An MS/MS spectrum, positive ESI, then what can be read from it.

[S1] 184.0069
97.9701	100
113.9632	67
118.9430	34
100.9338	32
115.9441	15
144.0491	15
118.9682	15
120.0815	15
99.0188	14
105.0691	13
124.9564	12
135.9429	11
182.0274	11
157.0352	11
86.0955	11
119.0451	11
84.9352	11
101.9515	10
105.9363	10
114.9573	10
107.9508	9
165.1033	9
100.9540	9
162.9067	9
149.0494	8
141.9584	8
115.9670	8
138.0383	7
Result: Precursor loses C5H8 to 115.9441. RT = 2.0 min

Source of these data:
Organism or sample type: Bacteroides dorei
MS platform: maXis
Method: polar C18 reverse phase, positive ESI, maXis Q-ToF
Material: bacterial culture
Time: 72 h anaerobic incubation
Medium: fecal culture medium with bile salts
Strain: Bacteroides dorei 5_1_36/D4
Extract: methanol
Study: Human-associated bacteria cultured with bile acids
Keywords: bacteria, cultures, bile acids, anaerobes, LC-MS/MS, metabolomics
